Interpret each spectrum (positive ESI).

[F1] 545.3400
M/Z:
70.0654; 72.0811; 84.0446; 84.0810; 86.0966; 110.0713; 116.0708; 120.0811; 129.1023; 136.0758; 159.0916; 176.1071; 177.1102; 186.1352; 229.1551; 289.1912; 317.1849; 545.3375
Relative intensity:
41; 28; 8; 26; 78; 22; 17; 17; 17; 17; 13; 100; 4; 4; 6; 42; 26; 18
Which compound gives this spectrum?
Small ions: 159.0916 C10H11N2+, 120.0811 C8H10N+, 116.0708 C5H10NO2+, 110.0713 C5H8N3+, 86.0966 C5H12N+, 84.0810 C5H10N+, 84.0446 C4H6NO+, 72.0811 C4H10N+, 70.0654 C4H8N+. Often a marker: 120.0811 (phenylalanine immonium), 110.0713 (histidine immonium), 86.0966 (leucine or isoleucine immonium); isomers are possible. Elutes at 225 s.

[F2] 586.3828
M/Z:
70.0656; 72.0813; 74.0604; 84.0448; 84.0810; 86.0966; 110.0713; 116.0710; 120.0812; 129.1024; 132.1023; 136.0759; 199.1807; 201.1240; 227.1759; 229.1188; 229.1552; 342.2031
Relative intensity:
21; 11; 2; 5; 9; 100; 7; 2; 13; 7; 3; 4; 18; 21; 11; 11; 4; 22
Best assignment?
Ion C28H52N5O8+, likely [M+H]+ of C28H51N5O8; structure open. Estimated probability 0.90. Elutes at 219 s.
Peak assignments: 70.0656 = C4H8N+ | 72.0813 = C4H10N+ | 84.0448 = C4H6NO+ | 84.0810 = C5H10N+ | 86.0966 = C5H12N+ | 110.0713 = C5H8N3+ | 120.0812 = C8H10N+ | 136.0759 = C8H10NO+ | 199.1807 = C11H23N2O+ | 201.1240 = C9H17N2O3+ | 227.1759 = C12H23N2O2+ | 229.1188 = C10H17N2O4+ | 229.1552 = C11H21N2O3+ | 342.2031 = C16H28N3O5+

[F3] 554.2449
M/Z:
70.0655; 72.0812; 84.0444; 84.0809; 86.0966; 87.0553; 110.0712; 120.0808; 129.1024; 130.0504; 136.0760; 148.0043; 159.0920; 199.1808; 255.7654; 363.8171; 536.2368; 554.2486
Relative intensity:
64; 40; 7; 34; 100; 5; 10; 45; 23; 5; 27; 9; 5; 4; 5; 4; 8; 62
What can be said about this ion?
Small ions: 159.0920 C10H11N2+, 136.0760 C8H10NO+, 120.0808 C8H10N+, 110.0712 C5H8N3+, 86.0966 C5H12N+, 84.0809 C5H10N+, 84.0444 C4H6NO+, 72.0812 C4H10N+, 70.0655 C4H8N+. Often a marker: 136.0760 (tyrosine immonium), 120.0808 (phenylalanine immonium), 86.0966 (leucine or isoleucine immonium); isomers are possible. Elutes at 227 s.

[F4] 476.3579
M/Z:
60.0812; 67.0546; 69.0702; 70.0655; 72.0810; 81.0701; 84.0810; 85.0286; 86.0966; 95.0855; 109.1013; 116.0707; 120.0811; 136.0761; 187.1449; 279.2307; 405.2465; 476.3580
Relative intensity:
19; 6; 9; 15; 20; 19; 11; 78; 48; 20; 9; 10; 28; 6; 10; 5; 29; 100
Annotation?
Tentatively the lipid CAR 18:0;O3 (C25H49NO7, [M+H]+). Estimated probability 0.58. Elutes at 226 s.
Peak assignments: 60.0812 = C3H10N+ | 67.0546 = C5H7+ | 69.0702 = C5H9+ | 70.0655 = C4H8N+ | 72.0810 = C4H10N+ | 81.0701 = C6H9+ | 84.0810 = C5H10N+ | 85.0286 = C4H5O2+ | 86.0966 = C5H12N+ | 95.0855 = C7H11+ | 109.1013 = C8H13+ | 116.0707 = C5H10NO2+ | 120.0811 = C8H10N+ | 136.0761 = C8H10NO+ | 476.3580 = precursor

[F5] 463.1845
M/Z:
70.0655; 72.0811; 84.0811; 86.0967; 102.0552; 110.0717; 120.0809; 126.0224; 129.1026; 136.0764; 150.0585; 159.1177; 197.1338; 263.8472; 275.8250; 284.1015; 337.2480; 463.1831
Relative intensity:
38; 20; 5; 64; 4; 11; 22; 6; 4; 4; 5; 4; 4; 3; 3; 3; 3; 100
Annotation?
Tentatively Diferuloyl putrescine, COc1cc(C=CC(=O)NCCCCNC(=O)C=Cc2ccc(O)c(OC)c2)ccc1O (C24H28N2O6, [M+Na]+). Class: Cinnamic acids and derivatives. Estimated probability 0.66. Elutes at 217 s.
Peak assignments: 70.0655 = C4H8N+ | 72.0811 = C4H10N+ | 84.0811 = C5H10N+ | 86.0967 = C5H12N+ | 102.0552 = C4H8NO2+ | 120.0809 = C8H10N+ | 136.0764 = C8H10NO+ | 159.1177 = C12H15+ | 463.1831 = precursor
Candidates for C24H28N2O6 [M+Na]+, with the chance of each: Diferuloyl putrescine, COc1cc(C=CC(=O)NCCCCNC(=O)C=Cc2ccc(O)c(OC)c2)ccc1O: 66% | COc1ccc(C=CC(=O)NCCCCNC(=O)C=Cc2ccc(OC)c(O)c2)cc1O: 5% | not listed: 29%

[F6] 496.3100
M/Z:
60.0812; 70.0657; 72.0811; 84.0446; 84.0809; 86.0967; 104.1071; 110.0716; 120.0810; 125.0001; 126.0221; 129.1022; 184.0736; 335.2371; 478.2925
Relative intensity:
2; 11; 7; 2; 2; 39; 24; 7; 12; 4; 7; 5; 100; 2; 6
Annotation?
Small ions: 120.0810 C8H10N+, 104.1071 C5H14NO+, 86.0967 C5H12N+, 72.0811 C4H10N+, 70.0657 C4H8N+. Often a marker: 104.1071 (choline); isomers are possible. Elutes at 223 s.

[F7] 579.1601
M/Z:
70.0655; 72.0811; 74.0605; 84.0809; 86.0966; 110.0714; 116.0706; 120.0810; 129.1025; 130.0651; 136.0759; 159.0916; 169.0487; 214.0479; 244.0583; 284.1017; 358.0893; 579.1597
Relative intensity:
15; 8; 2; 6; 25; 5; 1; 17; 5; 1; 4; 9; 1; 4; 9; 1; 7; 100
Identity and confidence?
Small ions: 159.0916 C10H11N2+, 136.0759 C8H10NO+, 130.0651 C9H8N+, 120.0810 C8H10N+, 116.0706 C5H10NO2+, 110.0714 C5H8N3+, 86.0966 C5H12N+, 84.0809 C5H10N+, 74.0605 C3H8NO+, 72.0811 C4H10N+, 70.0655 C4H8N+. Often a marker: 159.0916 (tryptophan immonium), 120.0810 (phenylalanine immonium), 110.0714 (histidine immonium); isomers are possible. Elutes at 218 s.

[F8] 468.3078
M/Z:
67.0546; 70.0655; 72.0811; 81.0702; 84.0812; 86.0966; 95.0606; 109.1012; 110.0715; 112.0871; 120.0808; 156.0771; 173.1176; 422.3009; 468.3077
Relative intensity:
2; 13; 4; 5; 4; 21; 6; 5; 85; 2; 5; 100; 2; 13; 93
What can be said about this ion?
Ion C24H42N3O6+, likely [M+H]+ of C24H41N3O6; structure open. Class: Carboxylic acids and derivatives. This scan alone may not settle the call. Estimated probability 0.82. Elutes at 220 s.
Peak assignments: 70.0655 = C4H8N+ | 72.0811 = C4H10N+ | 81.0702 = C6H9+ | 84.0812 = C5H10N+ | 86.0966 = C5H12N+ | 95.0606 = C5H7N2+ | 109.1012 = C8H13+ | 110.0715 = C5H8N3+ | 120.0808 = C8H10N+ | 156.0771 = C6H10N3O2+ | 422.3009 = C23H40N3O4+ loss of CH2O2 | 468.3077 = precursor

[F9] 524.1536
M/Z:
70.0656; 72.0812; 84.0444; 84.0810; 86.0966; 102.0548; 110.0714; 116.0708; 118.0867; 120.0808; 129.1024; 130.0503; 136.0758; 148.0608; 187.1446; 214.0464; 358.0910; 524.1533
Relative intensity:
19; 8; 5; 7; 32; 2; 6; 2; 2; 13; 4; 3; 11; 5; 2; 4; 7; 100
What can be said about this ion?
Candidate ion formulas, none certain: C19H30N3O12S+ (score 0.50, explains 100%). Top candidate: [M+H]+ of C19H29N3O12S. If C19H30N3O12S+: fragments: 214.0464 C7H8N3O5+, 187.1446 C9H19N2O2+, 148.0608 C5H10NO4+, 136.0758 C8H10NO+, 130.0503 C5H8NO3+, 120.0808 C8H10N+, 118.0867 C5H12NO2+, 116.0708 C5H10NO2+, 110.0714 C5H8N3+, 102.0548 C4H8NO2+, 86.0966 C5H12N+, 84.0810 C5H10N+, 84.0444 C4H6NO+, 72.0812 C4H10N+, 70.0656 C4H8N+. Elutes at 224 s.

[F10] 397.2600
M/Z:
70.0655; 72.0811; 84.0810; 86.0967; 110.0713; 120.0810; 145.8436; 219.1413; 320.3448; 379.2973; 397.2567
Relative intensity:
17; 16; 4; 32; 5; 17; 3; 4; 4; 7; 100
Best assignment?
Candidate ion formulas, none certain: C23H33N4O2+ (score 0.74, explains 73%). Top candidate: [M+H]+ of C23H32N4O2. If C23H33N4O2+: fragment formulas: 120.0810 C8H10N+, 110.0713 C5H8N3+, 86.0967 C5H12N+, 84.0810 C5H10N+, 72.0811 C4H10N+, 70.0655 C4H8N+. Elutes at 218 s.

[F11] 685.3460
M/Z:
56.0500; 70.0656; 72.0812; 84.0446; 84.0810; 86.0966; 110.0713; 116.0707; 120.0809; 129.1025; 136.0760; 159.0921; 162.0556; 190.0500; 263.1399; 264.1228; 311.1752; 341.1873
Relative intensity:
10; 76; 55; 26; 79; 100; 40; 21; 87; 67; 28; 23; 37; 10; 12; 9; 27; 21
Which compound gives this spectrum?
Small ions: 159.0921 C10H11N2+, 136.0760 C8H10NO+, 120.0809 C8H10N+, 116.0707 C5H10NO2+, 110.0713 C5H8N3+, 86.0966 C5H12N+, 84.0810 C5H10N+, 84.0446 C4H6NO+, 72.0812 C4H10N+, 70.0656 C4H8N+, 56.0500 C3H6N+. Often a marker: 159.0921 (tryptophan immonium), 136.0760 (tyrosine immonium), 120.0809 (phenylalanine immonium); isomers are possible. Elutes at 217 s.

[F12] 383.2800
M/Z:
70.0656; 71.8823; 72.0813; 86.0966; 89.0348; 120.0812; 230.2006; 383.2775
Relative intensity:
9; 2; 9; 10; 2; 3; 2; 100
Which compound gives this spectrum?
Small ions: 120.0812 C8H10N+, 86.0966 C5H12N+, 72.0813 C4H10N+, 70.0656 C4H8N+. Often a marker: 120.0812 (phenylalanine immonium), 86.0966 (leucine or isoleucine immonium), 70.0656 (proline immonium); isomers are possible. Elutes at 222 s.

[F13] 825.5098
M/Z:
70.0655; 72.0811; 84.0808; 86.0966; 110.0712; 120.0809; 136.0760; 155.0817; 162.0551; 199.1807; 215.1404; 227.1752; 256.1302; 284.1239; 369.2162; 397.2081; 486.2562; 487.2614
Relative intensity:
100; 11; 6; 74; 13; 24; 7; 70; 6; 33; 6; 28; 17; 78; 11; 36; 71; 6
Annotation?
Ion formula probably C39H69N8O11+. Estimated probability 0.77. Elutes at 214 s.
Peak assignments: 70.0655 = C4H8N+ | 72.0811 = C4H10N+ | 84.0808 = C5H10N+ | 86.0966 = C5H12N+ | 110.0712 = C5H8N3+ | 120.0809 = C8H10N+ | 136.0760 = C8H10NO+ | 155.0817 = C7H11N2O2+ | 162.0551 = C9H8NO2+ | 199.1807 = C11H23N2O+ | 215.1404 = C10H19N2O3+ | 227.1752 = C12H23N2O2+ | 284.1239 = C12H18N3O5+ | 486.2562 = C21H36N5O8+

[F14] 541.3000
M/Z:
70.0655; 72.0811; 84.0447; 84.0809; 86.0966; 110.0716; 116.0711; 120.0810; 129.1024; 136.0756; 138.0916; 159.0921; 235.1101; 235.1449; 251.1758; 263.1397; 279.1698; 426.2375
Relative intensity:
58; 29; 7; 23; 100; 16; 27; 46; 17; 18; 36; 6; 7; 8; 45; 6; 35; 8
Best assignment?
Ion formula probably C29H41N4O6+. This scan alone may not settle the call. Estimated probability 0.72. Elutes at 223 s.
Peak assignments: 70.0655 = C4H8N+ | 72.0811 = C4H10N+ | 84.0447 = C4H6NO+ | 84.0809 = C5H10N+ | 86.0966 = C5H12N+ | 110.0716 = C5H8N3+ | 116.0711 = C5H10NO2+ | 120.0810 = C8H10N+ | 136.0756 = C8H10NO+ | 138.0916 = C8H12NO+ | 159.0921 = C10H11N2+ | 235.1449 = C13H19N2O2+ | 251.1758 = C14H23N2O2+ | 263.1397 = C14H19N2O3+ | 279.1698 = C15H23N2O3+ | 426.2375 = C24H32N3O4+

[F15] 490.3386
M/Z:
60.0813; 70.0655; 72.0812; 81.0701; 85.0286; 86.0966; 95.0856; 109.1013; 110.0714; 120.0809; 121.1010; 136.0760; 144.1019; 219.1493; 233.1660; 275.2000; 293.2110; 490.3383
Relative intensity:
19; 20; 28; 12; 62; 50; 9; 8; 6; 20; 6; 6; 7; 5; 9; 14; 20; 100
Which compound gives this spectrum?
Tentatively the lipid CAR 18:1;O4 (C25H47NO8, [M+H]+). This scan alone may not settle the call. Estimated probability 0.82. Elutes at 222 s.
Peak assignments: 60.0813 = C3H10N+ | 70.0655 = C4H8N+ | 72.0812 = C4H10N+ | 81.0701 = C6H9+ | 85.0286 = C4H5O2+ | 86.0966 = C5H12N+ | 95.0856 = C7H11+ | 109.1013 = C8H13+ | 120.0809 = C8H10N+ | 121.1010 = C9H13+ | 136.0760 = C8H10NO+ | 144.1019 = C7H14NO2+ | 490.3383 = precursor

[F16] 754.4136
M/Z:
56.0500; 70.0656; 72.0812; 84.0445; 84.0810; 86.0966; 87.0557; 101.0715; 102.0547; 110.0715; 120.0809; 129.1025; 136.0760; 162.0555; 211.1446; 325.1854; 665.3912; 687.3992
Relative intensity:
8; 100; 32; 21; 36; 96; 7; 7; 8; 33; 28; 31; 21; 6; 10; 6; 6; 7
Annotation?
Ion formula probably C36H57N7NaO9+. This ion alone may not settle the call. Estimated probability 0.71. Elutes at 215 s.
Peak assignments: 56.0500 = C3H6N+ | 70.0656 = C4H8N+ | 72.0812 = C4H10N+ | 84.0445 = C4H6NO+ | 84.0810 = C5H10N+ | 86.0966 = C5H12N+ | 87.0557 = C3H7N2O+ | 101.0715 = C4H9N2O+ | 102.0547 = C4H8NO2+ | 110.0715 = C5H8N3+ | 120.0809 = C8H10N+ | 136.0760 = C8H10NO+ | 162.0555 = C9H8NO2+ | 211.1446 = C11H19N2O2+

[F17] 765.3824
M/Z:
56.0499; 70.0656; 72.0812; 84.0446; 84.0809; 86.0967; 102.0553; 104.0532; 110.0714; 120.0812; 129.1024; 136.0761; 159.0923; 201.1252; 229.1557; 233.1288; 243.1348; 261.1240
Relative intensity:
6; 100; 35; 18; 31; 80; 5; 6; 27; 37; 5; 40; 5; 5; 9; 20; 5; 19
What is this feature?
Small ions: 159.0923 C10H11N2+, 136.0761 C8H10NO+, 120.0812 C8H10N+, 110.0714 C5H8N3+, 102.0553 C4H8NO2+, 86.0967 C5H12N+, 84.0809 C5H10N+, 84.0446 C4H6NO+, 72.0812 C4H10N+, 70.0656 C4H8N+, 56.0499 C3H6N+. Often a marker: 136.0761 (tyrosine immonium), 120.0812 (phenylalanine immonium), 110.0714 (histidine immonium); isomers are possible. Elutes at 214 s.

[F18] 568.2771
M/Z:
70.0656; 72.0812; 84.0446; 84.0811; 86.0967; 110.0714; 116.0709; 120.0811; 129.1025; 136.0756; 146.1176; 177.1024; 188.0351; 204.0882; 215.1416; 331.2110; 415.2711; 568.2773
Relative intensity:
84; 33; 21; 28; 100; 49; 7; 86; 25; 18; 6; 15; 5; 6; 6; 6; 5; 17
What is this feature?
Small ions: 120.0811 C8H10N+, 116.0709 C5H10NO2+, 110.0714 C5H8N3+, 86.0967 C5H12N+, 84.0811 C5H10N+, 84.0446 C4H6NO+, 72.0812 C4H10N+, 70.0656 C4H8N+. Often a marker: 120.0811 (phenylalanine immonium), 110.0714 (histidine immonium), 86.0967 (leucine or isoleucine immonium); isomers are possible. Elutes at 216 s.

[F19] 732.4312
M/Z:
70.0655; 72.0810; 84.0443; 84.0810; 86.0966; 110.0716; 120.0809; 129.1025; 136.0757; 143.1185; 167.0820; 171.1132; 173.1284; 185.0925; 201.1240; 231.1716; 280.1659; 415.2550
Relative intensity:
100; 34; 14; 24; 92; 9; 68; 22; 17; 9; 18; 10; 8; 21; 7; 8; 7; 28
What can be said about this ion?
Ion C36H58N7O9+, likely [M+H]+ of C36H57N7O9; structure open. This scan alone may not settle the call. Estimated probability 0.83. Elutes at 215 s.
Peak assignments: 70.0655 = C4H8N+ | 72.0810 = C4H10N+ | 84.0443 = C4H6NO+ | 84.0810 = C5H10N+ | 86.0966 = C5H12N+ | 110.0716 = C5H8N3+ | 120.0809 = C8H10N+ | 136.0757 = C8H10NO+ | 143.1185 = C7H15N2O+ | 167.0820 = C8H11N2O2+ | 171.1132 = C8H15N2O2+ | 173.1284 = C8H17N2O2+ | 185.0925 = C8H13N2O3+ | 201.1240 = C9H17N2O3+ | 231.1716 = C11H23N2O3+ | 280.1659 = C14H22N3O3+ | 415.2550 = C19H35N4O6+

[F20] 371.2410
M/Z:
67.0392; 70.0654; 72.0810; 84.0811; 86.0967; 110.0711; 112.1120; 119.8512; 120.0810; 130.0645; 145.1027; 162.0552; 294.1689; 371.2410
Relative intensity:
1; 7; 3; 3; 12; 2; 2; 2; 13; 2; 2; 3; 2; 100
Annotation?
Small ions: 130.0645 C9H8N+, 120.0810 C8H10N+, 112.1120 C7H14N+, 110.0711 C5H8N3+, 86.0967 C5H12N+, 84.0811 C5H10N+, 72.0810 C4H10N+, 70.0654 C4H8N+. Often a marker: 120.0810 (phenylalanine immonium), 86.0967 (leucine or isoleucine immonium), 84.0811 (lysine or pipecolate immonium); isomers are possible. Elutes at 216 s.

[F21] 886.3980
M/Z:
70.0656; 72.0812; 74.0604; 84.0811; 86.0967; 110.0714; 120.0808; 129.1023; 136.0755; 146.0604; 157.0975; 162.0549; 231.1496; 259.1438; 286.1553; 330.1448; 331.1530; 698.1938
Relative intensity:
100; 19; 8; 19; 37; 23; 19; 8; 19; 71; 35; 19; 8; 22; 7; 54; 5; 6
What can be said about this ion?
Small ions: 157.0975 C7H13N2O2+, 120.0808 C8H10N+, 110.0714 C5H8N3+, 86.0967 C5H12N+, 84.0811 C5H10N+, 74.0604 C3H8NO+, 72.0812 C4H10N+, 70.0656 C4H8N+. Often a marker: 120.0808 (phenylalanine immonium), 110.0714 (histidine immonium), 86.0967 (leucine or isoleucine immonium); isomers are possible. Elutes at 214 s.

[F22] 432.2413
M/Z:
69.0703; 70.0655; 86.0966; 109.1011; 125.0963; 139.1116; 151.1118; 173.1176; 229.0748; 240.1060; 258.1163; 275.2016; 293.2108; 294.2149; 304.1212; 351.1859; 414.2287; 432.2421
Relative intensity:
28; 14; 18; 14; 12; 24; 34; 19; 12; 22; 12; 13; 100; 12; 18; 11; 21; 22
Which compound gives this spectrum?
Ion formula probably C21H38NO6S+. This scan alone may not settle the call. Estimated probability 0.72. Elutes at 228 s.
Peak assignments: 69.0703 = C5H9+ | 70.0655 = C4H8N+ | 86.0966 = C5H12N+ | 109.1011 = C8H13+ | 125.0963 = C8H13O+ | 139.1116 = C9H15O+ | 151.1118 = C10H15O+ | 173.1176 = C9H17O3+ | 229.0748 = C7H17O6S+ | 240.1060 = C12H18NO2S+ | 258.1163 = C12H20NO3S+ | 275.2016 = C18H27O2+ | 293.2108 = C18H29O3+ | 304.1212 = C13H22NO5S+ | 432.2421 = precursor

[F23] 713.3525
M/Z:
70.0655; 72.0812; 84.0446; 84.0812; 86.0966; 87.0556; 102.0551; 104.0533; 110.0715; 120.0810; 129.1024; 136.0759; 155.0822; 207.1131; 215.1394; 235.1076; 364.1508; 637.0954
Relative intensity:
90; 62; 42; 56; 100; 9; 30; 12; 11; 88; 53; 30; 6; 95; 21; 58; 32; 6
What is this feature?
Small ions: 136.0759 C8H10NO+, 120.0810 C8H10N+, 102.0551 C4H8NO2+, 87.0556 C3H7N2O+, 86.0966 C5H12N+, 84.0812 C5H10N+, 84.0446 C4H6NO+, 72.0812 C4H10N+, 70.0655 C4H8N+. Often a marker: 136.0759 (tyrosine immonium), 120.0810 (phenylalanine immonium), 86.0966 (leucine or isoleucine immonium); isomers are possible. Elutes at 218 s.

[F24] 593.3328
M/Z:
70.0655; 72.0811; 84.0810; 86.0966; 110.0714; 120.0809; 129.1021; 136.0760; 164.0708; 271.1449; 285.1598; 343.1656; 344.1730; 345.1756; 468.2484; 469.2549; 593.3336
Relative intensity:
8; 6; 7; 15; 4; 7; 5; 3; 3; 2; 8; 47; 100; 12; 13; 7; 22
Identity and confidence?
Ion C33H45N4O6+, likely [M+H]+ of C33H44N4O6; structure open. Class: Tetrapyrroles and derivatives. Estimated probability 0.74. Elutes at 227 s.
Peak assignments: 70.0655 = C4H8N+ | 72.0811 = C4H10N+ | 84.0810 = C5H10N+ | 86.0966 = C5H12N+ | 120.0809 = C8H10N+ | 285.1598 = C17H21N2O2+ | 343.1656 = C19H23N2O4+ | 344.1730 = C19H24N2O4+• | 468.2484 = C26H34N3O5+ | 593.3336 = precursor
Candidates for C33H44N4O6 [M+H]+, with the chance of each: CCC1=C(C)C(Cc2[nH]c(C=C3N=C(CC4NC(=O)C(C)C4CC)C(C)=C3CCC(=O)O)c(CCC(=O)O)c2C)NC1=O (in silico): 16% | not listed: 84%

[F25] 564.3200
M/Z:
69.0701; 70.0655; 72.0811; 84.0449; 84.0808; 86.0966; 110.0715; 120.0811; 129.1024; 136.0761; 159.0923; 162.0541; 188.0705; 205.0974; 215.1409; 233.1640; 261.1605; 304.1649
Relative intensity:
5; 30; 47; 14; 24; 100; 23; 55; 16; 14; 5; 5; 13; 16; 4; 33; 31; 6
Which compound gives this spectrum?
Ion formula probably C28H46N5O5S+. This ion alone may not settle the call. Estimated probability 0.64. Elutes at 224 s.
Peak assignments: 69.0701 = C5H9+ | 70.0655 = C4H8N+ | 72.0811 = C4H10N+ | 84.0449 = C4H6NO+ | 84.0808 = C5H10N+ | 86.0966 = C5H12N+ | 110.0715 = C5H8N3+ | 120.0811 = C8H10N+ | 136.0761 = C8H10NO+ | 159.0923 = C10H11N2+ | 188.0705 = C11H10NO2+ | 205.0974 = C11H13N2O2+ | 261.1605 = C15H21N2O2+ | 304.1649 = C16H22N3O3+

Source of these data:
Organism or sample type: Mus musculus
Acquired on: Q Exactive
Study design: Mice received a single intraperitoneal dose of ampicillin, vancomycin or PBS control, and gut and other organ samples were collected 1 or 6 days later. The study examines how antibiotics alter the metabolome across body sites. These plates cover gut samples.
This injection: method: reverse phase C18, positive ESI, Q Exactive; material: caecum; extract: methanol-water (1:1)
Study: ABX 3D Mouse Plates 1-16
Accession: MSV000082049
